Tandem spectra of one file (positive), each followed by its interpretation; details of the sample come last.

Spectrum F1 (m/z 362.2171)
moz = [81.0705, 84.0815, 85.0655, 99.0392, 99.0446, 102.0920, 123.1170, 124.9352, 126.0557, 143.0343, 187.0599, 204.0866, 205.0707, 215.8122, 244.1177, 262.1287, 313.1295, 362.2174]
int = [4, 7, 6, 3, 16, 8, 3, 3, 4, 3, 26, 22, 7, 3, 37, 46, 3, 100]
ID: Likely formula C17H31NO7 ([M+H]+, ion C17H32NO7+). It comes off at 4.7 min.
Peak assignments: 81.0705 C6H9+; 84.0815 C5H10N+; 85.0655 C5H9O+; 99.0446 C5H7O2+; 102.0920 C5H12NO+; 123.1170 C9H15+; 126.0557 C6H8NO2+; 143.0343 C6H7O4+; 187.0599 C8H11O5+; 204.0866 C8H14NO5+; 205.0707 C8H13O6+; 244.1177 C11H18NO5+; 262.1287 C11H20NO6+; 362.2174 precursor

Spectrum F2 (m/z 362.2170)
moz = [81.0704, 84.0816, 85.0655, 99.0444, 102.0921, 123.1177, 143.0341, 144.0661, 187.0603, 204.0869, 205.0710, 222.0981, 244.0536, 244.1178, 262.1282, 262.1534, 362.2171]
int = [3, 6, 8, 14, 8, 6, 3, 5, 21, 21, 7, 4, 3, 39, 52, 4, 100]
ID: Likely formula C17H31NO7 ([M+H]+, ion C17H32NO7+). It comes off at 4.3 min.
Peak assignments: 81.0704 C6H9+; 84.0816 C5H10N+; 85.0655 C5H9O+; 99.0444 C5H7O2+; 102.0921 C5H12NO+; 123.1177 C9H15+; 143.0341 C6H7O4+; 144.0661 C6H10NO3+; 187.0603 C8H11O5+; 204.0869 C8H14NO5+; 205.0710 C8H13O6+; 222.0981 C8H16NO6+; 244.1178 C11H18NO5+; 262.1282 C11H20NO6+; 362.2171 precursor

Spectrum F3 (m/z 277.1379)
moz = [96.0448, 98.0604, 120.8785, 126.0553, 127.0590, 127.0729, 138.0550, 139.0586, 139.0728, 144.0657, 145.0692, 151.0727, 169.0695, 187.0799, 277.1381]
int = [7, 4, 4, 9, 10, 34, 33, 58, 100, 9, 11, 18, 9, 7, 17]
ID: Ion formula probably C8H13N12+. This ion alone may not settle the call. It comes off at 5.2 min.

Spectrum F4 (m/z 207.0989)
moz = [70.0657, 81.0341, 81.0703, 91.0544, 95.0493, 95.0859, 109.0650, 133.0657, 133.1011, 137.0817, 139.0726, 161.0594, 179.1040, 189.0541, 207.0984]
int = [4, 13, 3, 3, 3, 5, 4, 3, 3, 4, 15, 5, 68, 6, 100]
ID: Ion formula probably C10H16NaO3+. This ion alone may not settle the call. It comes off at 4.5 min.
Peak assignments: 81.0341 C5H5O+; 81.0703 C6H9+; 91.0544 C7H7+; 95.0493 C6H7O+; 95.0859 C7H11+; 109.0650 C7H9O+; 133.0657 C9H9O+; 133.1011 C10H13+; 139.0726 C6H12NaO2+; 179.1040 C9H16NaO2+; 207.0984 precursor

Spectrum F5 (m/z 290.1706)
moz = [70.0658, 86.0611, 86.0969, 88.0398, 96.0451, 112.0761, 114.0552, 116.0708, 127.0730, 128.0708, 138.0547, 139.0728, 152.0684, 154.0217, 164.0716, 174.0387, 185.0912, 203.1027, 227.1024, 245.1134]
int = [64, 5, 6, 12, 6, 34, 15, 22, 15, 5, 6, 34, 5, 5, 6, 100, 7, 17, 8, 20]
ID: Precursor loses C2H7N to 245.1134. By mass alone: 128.0708 C6H10NO2+, 116.0708 C5H10NO2+, 114.0552 C5H8NO2+, 112.0761 C6H10NO+, 96.0451 C5H6NO+, 88.0398 C3H6NO2+, 86.0969 C5H12N+, 70.0658 C4H8N+. Possible markers: 70.0658 (proline immonium). It comes off at 4.2 min.

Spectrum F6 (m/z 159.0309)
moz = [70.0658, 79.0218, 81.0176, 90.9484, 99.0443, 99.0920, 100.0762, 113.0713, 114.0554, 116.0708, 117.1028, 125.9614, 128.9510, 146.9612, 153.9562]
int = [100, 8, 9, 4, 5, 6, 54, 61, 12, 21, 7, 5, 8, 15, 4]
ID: By mass alone: 99.0443 C5H7O2+, 70.0658 C4H8N+. Possible markers: 70.0658 (proline immonium). It comes off at 3.4 min.

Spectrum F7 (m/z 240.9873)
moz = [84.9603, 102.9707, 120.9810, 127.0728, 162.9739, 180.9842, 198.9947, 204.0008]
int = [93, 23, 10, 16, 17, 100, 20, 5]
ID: Likely inorganic or metal-containing ion. It comes off at 3.8 min.

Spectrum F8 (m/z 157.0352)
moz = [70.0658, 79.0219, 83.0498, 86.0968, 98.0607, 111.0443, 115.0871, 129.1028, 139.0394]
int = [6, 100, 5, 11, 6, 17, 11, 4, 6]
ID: Possibly a dimer of the ion at 79.0219. It comes off at 4.6 min.

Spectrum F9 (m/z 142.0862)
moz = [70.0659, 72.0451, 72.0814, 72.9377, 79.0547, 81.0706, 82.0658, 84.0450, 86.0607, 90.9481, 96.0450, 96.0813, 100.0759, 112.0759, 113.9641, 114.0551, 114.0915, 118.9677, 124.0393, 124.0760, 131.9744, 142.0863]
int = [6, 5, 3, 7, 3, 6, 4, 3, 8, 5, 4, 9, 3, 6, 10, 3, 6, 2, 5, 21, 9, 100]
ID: Ion formula probably C7H12NO2+. It comes off at 5.2 min.
Peak assignments: 70.0659 C4H8N+; 72.0451 C3H6NO+; 72.0814 C4H10N+; 79.0547 C6H7+; 81.0706 C6H9+; 82.0658 C5H8N+; 84.0450 C4H6NO+; 86.0607 C4H8NO+; 96.0450 C5H6NO+; 96.0813 C6H10N+; 100.0759 C5H10NO+; 112.0759 C6H10NO+; 114.0551 C5H8NO2+; 114.0915 C6H12NO+; 124.0760 C7H10NO+; 142.0863 precursor

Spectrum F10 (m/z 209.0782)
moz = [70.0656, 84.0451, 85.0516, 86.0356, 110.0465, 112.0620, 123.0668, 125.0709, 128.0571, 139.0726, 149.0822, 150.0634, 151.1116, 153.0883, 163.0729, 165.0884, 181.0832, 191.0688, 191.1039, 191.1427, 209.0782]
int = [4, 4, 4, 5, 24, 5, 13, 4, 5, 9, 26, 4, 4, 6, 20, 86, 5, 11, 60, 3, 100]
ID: Ion formula probably C7H9N6O2+. It comes off at 4.0 min.
Peak assignments: 70.0656 C4H8N+; 84.0451 C4H6NO+; 123.0668 C5H7N4+; 163.0729 C6H7N6+; 165.0884 C6H9N6+; 181.0832 C6H9N6O+; 191.0688 C7H7N6O+; 209.0782 precursor

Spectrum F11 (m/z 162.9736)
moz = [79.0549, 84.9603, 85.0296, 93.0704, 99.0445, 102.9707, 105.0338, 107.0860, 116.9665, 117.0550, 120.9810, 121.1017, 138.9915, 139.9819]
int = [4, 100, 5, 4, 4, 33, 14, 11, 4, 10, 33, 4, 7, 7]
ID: Likely calcium adduct ion: CaC3H7O3S+. It comes off at 4.8 min.

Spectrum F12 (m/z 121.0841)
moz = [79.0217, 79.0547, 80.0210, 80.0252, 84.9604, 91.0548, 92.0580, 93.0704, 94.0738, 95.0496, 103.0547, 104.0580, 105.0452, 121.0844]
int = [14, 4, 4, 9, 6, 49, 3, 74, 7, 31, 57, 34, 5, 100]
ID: Composition C8H10N+; not identified further. The selected precursor is its M+1 isotope peak. It comes off at 3.8 min.

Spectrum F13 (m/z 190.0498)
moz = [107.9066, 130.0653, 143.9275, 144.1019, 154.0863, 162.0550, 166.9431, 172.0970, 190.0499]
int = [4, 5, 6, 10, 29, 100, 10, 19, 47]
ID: Likely formula C10H7NO3 ([M+H]+, ion C10H8NO3+). It comes off at 4.2 min.
Peak assignments: 162.0550 C9H8NO2+; 190.0499 precursor
Possible structures for C10H7NO3 [M+H]+ (probability): Kynurenic acid, O=C(O)c1cc(=O)c2ccccc2[nH]1: 0.27; 8-hydroxy-2-quinolinecarboxylic acid, O=C(O)c1ccc2cccc(O)c2n1: 0.06; something else: 0.67

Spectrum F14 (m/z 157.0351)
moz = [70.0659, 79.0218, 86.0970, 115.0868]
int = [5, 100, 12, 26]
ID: Possibly a dimer of the ion at 79.0218. It comes off at 3.4 min.

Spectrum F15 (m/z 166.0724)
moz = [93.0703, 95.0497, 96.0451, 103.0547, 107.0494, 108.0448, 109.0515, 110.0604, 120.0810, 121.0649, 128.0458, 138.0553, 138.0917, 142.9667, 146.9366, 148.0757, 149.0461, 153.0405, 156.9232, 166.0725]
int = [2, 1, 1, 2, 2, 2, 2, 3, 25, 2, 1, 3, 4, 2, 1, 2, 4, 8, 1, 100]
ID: Ion formula probably C6H8N5O+. It comes off at 5.2 min.

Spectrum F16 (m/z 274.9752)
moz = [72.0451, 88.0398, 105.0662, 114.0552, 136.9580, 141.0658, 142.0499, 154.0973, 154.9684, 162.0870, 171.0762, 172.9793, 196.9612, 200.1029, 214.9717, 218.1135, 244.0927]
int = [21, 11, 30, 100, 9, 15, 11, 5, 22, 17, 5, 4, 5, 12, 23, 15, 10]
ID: By mass alone: 72.0451 C3H6NO+. It comes off at 3.9 min.

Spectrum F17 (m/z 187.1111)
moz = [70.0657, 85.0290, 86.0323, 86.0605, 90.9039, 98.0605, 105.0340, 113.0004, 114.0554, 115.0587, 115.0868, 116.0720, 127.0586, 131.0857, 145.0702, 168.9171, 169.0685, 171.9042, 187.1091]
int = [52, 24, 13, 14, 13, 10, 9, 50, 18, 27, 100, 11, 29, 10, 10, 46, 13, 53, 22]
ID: By mass alone: 131.0857 C10H11+. It comes off at 3.8 min.

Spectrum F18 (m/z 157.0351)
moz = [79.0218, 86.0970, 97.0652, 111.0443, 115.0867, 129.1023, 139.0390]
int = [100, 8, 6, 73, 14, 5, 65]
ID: Possibly a dimer of the ion at 79.0218. It comes off at 3.8 min.

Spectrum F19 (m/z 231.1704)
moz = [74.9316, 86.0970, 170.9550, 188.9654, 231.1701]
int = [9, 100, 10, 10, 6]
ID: Tentatively H-Ile-Val-OH, CCC(C)C(N)C(=O)NC(C(=O)O)C(C)C or a related isomer (C11H22N2O3, [M+H]+). It comes off at 4.4 min.
Peak assignments: 86.0970 C5H12N+; 231.1701 precursor
Possible structures for C11H22N2O3 [M+H]+ (probability): H-Ile-Val-OH, CCC(C)C(N)C(=O)NC(C(=O)O)C(C)C: 0.25; Leucylvaline, CC(C)CC(N)C(=O)NC(C(=O)O)C(C)C: 0.06; something else: 0.69

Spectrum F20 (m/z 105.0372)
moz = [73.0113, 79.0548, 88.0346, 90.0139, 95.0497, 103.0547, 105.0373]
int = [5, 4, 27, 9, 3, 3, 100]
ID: Ion formula probably C4H9OS+. The call may need more than this one scan. It comes off at 3.7 min.
Peak assignments: 73.0113 C3H5S+; 105.0373 precursor

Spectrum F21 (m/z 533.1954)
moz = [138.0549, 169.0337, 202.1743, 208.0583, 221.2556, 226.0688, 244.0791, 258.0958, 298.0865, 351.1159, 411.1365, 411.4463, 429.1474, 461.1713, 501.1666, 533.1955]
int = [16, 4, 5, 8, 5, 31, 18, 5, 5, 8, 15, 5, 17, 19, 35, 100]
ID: Likely formula C20H34N2O13 ([M+Na]+, ion C20H34N2NaO13+). Class: Organooxygen compounds. It comes off at 3.7 min.
Peak assignments: 138.0549 C7H8NO2+; 208.0583 C8H11NNaO4+; 226.0688 C8H13NNaO5+; 244.0791 C8H15NNaO6+; 258.0958 C9H17NNaO6+; 351.1159 C14H20N2NaO7+; 533.1955 precursor
Possible structures for C20H34N2O13 [M+Na]+ (probability): COC1OC(CO)C(OC2OC(CO)C(O)C(O)C2NC(C)=O)C(OC(C)C(=O)O)C1NC(C)=O (in silico): 0.18; something else: 0.82

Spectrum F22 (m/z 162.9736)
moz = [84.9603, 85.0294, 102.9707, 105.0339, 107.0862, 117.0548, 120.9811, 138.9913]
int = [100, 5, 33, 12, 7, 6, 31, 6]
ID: Likely calcium adduct ion: CaC3H7O3S+. It comes off at 4.0 min.

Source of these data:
Study organism: Streptomyces
Mass spectrometer: Q Exactive
Sample metadata: extract: methanol
Dataset: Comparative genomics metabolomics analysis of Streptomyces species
